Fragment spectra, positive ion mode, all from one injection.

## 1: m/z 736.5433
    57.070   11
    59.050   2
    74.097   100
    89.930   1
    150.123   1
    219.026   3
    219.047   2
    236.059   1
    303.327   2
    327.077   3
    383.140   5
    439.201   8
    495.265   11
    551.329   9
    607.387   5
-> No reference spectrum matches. No formula scored well. Small ions: 74.097 C4H12N+, 57.070 C4H9+. Eluted at 412 s.

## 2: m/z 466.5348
    57.071   12 (C4H9+)
    71.086   6 (C5H11+)
    85.102   6 (C6H13+)
    219.048   15
    332.239   5
    466.535   100 (C32H68N+ precursor)
-> Composition C32H68N+; not identified further. Class: Organonitrogen compounds. Eluted at 432 s.

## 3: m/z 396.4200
    57.071   28 (C4H9+)
    66.058   4
    69.071   21 (C5H9+)
    71.086   13 (C5H11+)
    85.102   6 (C6H13+)
    128.041   4
    144.138   15 (C8H18NO+)
    187.041   5
    219.040   19
    396.419   100 (C26H54NO+ precursor)
-> Best ion formula, uncertain: C26H54NO+. Eluted at 434 s.

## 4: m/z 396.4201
    57.071   27 (C4H9+)
    69.071   15 (C5H9+)
    71.086   13 (C5H11+)
    74.061   4 (C3H8NO+)
    84.082   5 (C5H10N+)
    144.139   14 (C8H18NO+)
    287.832   4
    303.307   4
    303.340   10
    316.895   4
    388.427   4
    396.419   100 (C26H54NO+ precursor)
-> C26H54NO+; most likely C26H53NO as [M+H]+. No structure assigned. Eluted at 450 s.
Structure candidates for C26H53NO [M+H]+, most likely first: 0.13 N-octadecyloctanamide, CCCCCCCCCCCCCCCCCCNC(=O)CCCCCCC; 0.87 something else

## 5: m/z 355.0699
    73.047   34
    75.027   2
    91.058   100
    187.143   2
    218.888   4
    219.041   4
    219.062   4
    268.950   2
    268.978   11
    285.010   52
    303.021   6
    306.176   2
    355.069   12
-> Reads as siloxane background ion. Eluted at 486 s.

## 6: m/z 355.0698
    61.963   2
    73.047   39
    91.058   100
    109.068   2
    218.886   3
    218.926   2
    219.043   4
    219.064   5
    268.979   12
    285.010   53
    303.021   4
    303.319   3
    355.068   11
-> Reads as siloxane background ion. Eluted at 511 s.

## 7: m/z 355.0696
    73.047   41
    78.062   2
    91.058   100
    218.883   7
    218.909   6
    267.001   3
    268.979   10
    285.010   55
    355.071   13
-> Reads as siloxane background ion. Eluted at 516 s.

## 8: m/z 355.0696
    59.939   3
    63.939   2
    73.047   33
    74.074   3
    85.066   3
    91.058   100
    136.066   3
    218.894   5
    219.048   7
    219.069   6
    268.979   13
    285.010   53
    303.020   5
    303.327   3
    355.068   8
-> Reads as siloxane background ion. Eluted at 521 s.

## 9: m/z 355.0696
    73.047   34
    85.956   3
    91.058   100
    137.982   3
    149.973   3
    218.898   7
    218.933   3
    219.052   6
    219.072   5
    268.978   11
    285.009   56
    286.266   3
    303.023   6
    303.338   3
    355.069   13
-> Reads as siloxane background ion. Eluted at 531 s.

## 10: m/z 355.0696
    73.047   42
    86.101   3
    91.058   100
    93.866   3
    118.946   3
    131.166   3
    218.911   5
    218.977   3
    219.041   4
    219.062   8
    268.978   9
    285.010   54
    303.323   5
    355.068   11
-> Reads as siloxane background ion. Eluted at 537 s.

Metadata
Study organism: Staphylococcus
MS platform: Q Exactive HF
Study design: Butanol-extracted peptides from bacterial culture supernatants of Staphylococcus were analysed by non-targeted LC-MS/MS. The design includes heterologous expression of an antimicrobial peptide gene cluster and knockouts of individual cluster genes, plus cultures in different media.
Preparation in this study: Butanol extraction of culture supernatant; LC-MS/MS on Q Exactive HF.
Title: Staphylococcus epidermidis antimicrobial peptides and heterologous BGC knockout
